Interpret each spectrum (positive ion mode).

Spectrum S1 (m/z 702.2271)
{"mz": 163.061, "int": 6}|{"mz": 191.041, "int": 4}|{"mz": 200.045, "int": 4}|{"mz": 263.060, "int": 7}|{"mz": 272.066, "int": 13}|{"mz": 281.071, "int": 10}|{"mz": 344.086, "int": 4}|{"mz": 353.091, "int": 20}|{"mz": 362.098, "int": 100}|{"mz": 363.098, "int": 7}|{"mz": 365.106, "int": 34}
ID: Formula candidates: C30H40NO18+, score 0.26. Elutes at 18 s.

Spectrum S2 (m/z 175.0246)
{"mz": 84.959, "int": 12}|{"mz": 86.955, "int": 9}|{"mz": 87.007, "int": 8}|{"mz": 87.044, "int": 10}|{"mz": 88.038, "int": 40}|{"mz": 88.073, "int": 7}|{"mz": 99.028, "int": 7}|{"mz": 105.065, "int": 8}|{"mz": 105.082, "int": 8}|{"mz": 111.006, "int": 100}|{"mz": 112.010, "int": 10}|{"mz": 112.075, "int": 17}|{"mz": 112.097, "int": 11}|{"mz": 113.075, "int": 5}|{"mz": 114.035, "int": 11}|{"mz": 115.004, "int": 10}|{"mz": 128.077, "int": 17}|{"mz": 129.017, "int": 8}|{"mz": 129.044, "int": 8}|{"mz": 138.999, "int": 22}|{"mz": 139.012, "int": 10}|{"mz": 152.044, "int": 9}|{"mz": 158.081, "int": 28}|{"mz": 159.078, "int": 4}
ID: Best ion formula, uncertain: C6H7O6+. Some main peaks are unassigned, so the spectrum may be mixed. Elutes at 28 s.

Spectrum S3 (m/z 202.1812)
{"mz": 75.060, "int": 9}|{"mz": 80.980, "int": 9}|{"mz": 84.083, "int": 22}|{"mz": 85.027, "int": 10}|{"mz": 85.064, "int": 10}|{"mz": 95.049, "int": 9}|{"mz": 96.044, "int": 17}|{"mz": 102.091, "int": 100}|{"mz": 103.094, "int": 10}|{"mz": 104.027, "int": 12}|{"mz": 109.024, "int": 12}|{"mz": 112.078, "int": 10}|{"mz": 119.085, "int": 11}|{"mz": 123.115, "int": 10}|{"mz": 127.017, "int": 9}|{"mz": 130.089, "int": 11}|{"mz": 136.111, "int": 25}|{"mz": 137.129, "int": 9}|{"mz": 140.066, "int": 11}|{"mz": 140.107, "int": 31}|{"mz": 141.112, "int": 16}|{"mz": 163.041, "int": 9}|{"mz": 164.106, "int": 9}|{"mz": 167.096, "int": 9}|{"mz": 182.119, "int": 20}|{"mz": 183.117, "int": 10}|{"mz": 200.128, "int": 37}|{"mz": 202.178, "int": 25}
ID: Best ion formula, uncertain: C11H24NO2+. Estimated probability 0.53. Elutes at 30 s.
Annotated peaks: 84.083 C5H10N+ | 85.027 C4H5O2+ | 85.064 C5H9O+ | 95.049 C6H7O+ | 102.091 C5H12NO+ | 136.111 C9H14N+ loss of C2H10O2 | 140.107 C8H14NO+ loss of C3H10O | 202.178 C11H24NO2+ (precursor)

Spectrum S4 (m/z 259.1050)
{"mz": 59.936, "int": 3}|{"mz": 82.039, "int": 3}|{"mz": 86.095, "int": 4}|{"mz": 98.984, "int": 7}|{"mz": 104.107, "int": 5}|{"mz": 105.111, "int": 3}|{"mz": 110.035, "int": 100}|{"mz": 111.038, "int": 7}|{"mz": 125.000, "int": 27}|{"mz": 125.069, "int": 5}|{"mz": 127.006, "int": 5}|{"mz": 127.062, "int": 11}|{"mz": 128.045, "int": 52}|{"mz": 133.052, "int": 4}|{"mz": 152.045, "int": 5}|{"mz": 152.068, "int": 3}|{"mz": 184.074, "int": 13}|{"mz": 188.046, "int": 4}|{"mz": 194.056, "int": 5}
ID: Likely Acadesine, NC(=O)c1ncn(C2OC(CO)C(O)C2O)c1N (C9H14N4O5, [M+H]+). Estimated probability 0.70. Elutes at 31 s.
Annotated peaks: 110.035 C4H4N3O+ | 125.000 C4HN2O3+ | 127.062 C4H7N4O+ (piece *n1cnc(C(N)=O)c1N) | 128.045 C4H6N3O2+ | 152.045 C6H6N3O2+ | 194.056 C8H8N3O3+ loss of CH7NO2
Candidates for C9H14N4O5 [M+H]+, with the chance of each: 0.70 Acadesine, NC(=O)c1ncn(C2OC(CO)C(O)C2O)c1N | 0.03 NC(=O)c1[nH]cnc1NC1OC(CO)C(O)C1O (in silico) | 0.27 something else

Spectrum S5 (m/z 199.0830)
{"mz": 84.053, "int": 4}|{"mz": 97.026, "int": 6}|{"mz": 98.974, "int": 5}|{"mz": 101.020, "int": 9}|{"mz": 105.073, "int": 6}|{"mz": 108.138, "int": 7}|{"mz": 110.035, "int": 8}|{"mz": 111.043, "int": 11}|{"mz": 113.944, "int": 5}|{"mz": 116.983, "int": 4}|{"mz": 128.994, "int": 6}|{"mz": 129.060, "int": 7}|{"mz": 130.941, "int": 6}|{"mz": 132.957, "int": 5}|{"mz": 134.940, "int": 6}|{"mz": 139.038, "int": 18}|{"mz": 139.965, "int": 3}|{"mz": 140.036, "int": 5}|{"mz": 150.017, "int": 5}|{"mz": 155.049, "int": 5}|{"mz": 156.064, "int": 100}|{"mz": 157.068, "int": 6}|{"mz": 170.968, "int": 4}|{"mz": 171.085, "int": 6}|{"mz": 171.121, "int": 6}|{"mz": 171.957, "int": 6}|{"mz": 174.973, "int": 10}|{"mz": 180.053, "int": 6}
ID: Best ion formula, uncertain: C7H11N4O3+. Another ion of the same compound would help confirm this. Estimated probability 0.55. Elutes at 36 s.
Annotated peaks: 110.035 C4H4N3O+ loss of C3H7NO2 | 140.036 C6H6NO3+ loss of CH5N3

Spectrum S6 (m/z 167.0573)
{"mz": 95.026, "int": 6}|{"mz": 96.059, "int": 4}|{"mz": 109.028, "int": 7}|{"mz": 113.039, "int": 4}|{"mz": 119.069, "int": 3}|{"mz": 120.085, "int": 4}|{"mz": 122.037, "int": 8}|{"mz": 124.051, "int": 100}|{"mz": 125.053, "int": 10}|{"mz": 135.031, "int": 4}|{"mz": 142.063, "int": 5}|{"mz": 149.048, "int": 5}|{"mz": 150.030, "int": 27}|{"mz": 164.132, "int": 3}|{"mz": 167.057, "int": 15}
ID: Best ion formula, uncertain: C6H7N4O2+. A better scan would help confirm this. Estimated probability 0.69. Elutes at 43 s.
Annotated peaks: 124.051 C5H6N3O+ loss of HNCO | 135.031 C5H3N4O+ loss of CH4O | 150.030 C6H4N3O2+ loss of NH3 | 167.057 C6H7N4O2+ (precursor)
Candidates for C6H6N4O2 [M+H]+, with the chance of each: 0.18 3-Methylxanthine, Cn1c(=O)[nH]c(=O)c2[nH]cnc21 | 0.05 1-Methylxanthine, Cn1c(=O)[nH]c2nc[nH]c2c1=O | 0.77 something else

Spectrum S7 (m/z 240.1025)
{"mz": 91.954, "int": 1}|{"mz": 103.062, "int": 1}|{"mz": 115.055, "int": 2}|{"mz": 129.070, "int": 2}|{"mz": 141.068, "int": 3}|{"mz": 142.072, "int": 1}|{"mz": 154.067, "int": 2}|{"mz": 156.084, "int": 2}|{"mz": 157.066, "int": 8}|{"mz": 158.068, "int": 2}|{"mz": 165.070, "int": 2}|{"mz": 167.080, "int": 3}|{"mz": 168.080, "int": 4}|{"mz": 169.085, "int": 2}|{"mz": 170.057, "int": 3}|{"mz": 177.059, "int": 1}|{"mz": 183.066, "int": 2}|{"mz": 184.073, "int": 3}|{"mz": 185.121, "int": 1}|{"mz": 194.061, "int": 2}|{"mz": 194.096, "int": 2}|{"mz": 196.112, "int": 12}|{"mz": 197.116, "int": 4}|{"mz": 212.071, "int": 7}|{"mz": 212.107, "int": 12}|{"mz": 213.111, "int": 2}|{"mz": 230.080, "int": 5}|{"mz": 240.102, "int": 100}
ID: Best ion formula, uncertain: C15H14NO2+. Estimated probability 0.57. Elutes at 47 s.
Annotated peaks: 115.055 C9H7+ | 129.070 C10H9+ | 157.066 C11H9O+ loss of C4H5NO | 165.070 C13H9+ loss of C2H5NO2 | 168.080 C12H10N+ loss of C3H4O2 | 194.061 C13H8NO+ loss of C2H6O | 194.096 C14H12N+ loss of CH2O2 | 196.112 C14H14N+ loss of CO2 | 212.071 C13H10NO2+ loss of C2H4 | 212.107 C14H14NO+ loss of CO | 240.102 C15H14NO2+ (precursor)

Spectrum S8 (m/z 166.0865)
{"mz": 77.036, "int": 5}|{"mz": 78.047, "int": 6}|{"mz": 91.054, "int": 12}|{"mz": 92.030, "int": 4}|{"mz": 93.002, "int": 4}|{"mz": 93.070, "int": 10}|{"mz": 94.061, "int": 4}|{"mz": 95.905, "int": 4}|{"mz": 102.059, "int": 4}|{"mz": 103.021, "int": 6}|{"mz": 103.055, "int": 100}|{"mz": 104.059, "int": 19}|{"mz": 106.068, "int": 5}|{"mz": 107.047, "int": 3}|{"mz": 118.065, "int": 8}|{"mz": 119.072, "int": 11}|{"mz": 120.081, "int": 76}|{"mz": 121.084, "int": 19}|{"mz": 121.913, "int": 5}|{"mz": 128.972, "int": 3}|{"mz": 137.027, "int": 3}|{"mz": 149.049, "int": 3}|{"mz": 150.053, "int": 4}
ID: [M+H]+ of C9H11NO2; best candidate, uncertain: Phenylalanine, NC(Cc1ccccc1)C(=O)O. Estimated probability 0.65. Elutes at 48 s.
Annotated peaks: 91.054 C7H7+ loss of C2H5NO2 | 93.070 C7H9+ loss of C2H3NO2 | 103.055 C8H7+ loss of CH5NO2 | 118.065 C8H8N+ loss of CH4O2 | 120.081 C8H10N+ loss of CH2O2
Candidates for C9H11NO2 [M+H]+, with the chance of each: 0.65 Phenylalanine, NC(Cc1ccccc1)C(=O)O | 0.35 something else

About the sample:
Organism: Homo sapiens
Instrument: maXis
Material: breast milk
Method: RPLC positive mode, maXis impact HD
Study: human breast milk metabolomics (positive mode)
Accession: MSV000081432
